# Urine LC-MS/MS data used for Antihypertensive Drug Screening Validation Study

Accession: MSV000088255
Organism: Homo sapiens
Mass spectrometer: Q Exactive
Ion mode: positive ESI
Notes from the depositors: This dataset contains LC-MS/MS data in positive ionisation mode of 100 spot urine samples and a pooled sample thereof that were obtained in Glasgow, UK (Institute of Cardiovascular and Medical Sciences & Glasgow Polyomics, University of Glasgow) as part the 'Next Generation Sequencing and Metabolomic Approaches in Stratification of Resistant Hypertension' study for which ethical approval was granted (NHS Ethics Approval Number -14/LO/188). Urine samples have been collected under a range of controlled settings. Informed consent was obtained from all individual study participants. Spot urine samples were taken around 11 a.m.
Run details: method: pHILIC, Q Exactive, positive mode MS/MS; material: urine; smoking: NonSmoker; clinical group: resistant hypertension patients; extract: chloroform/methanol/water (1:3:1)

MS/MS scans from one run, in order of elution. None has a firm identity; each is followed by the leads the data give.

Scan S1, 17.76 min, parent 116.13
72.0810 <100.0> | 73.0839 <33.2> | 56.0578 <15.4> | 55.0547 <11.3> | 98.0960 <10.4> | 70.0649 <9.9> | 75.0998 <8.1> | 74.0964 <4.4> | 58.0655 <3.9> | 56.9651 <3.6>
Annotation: Small ions: 72.0810 C4H10N+. No confident formula. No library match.

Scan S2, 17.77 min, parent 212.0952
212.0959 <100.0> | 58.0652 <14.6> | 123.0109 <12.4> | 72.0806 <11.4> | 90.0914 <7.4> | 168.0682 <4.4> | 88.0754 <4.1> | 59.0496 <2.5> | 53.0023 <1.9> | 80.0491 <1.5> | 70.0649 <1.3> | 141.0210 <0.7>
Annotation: Small ions: 90.0914 C4H12NO+, 88.0754 C4H10NO+, 80.0491 C5H6N+, 72.0806 C4H10N+, 70.0649 C4H8N+, 59.0496 C3H7O+, 58.0652 C3H8N+. No confident formula. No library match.

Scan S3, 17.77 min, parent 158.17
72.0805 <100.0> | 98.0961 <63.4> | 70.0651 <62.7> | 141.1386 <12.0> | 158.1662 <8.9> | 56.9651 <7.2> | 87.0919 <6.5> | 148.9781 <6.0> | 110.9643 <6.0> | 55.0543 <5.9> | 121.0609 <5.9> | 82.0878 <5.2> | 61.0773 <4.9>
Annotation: No confident formula. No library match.

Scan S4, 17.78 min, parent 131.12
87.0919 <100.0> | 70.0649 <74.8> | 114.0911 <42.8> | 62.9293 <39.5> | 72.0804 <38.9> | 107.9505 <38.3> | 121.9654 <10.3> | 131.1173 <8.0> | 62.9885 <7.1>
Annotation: Small ions: 87.0919 C4H11N2+. No confident formula. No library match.

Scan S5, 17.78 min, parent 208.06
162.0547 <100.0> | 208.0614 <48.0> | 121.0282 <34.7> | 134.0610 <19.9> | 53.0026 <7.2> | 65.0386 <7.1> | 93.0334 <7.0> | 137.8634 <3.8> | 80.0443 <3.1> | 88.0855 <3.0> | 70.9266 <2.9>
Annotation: Small ions: 93.0334 C6H5O+, 65.0386 C5H5+. No confident formula. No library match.

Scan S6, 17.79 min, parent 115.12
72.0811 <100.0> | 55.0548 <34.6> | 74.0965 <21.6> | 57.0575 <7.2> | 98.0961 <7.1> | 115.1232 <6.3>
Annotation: No confident formula. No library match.

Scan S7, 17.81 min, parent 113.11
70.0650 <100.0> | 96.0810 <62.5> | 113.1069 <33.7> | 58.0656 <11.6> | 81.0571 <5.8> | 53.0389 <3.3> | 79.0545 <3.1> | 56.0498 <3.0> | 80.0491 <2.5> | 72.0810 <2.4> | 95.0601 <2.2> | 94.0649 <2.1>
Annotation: No confident formula. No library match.

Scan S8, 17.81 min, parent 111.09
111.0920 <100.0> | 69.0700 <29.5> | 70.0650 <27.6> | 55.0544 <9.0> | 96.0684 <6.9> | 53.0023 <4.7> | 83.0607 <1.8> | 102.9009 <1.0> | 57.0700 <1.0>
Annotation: Small ions: 83.0607 C4H7N2+, 70.0650 C4H8N+, 69.0700 C5H9+, 55.0544 C4H7+. Commonly read as 70.0650 (proline immonium), though other structures fit. No confident formula. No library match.
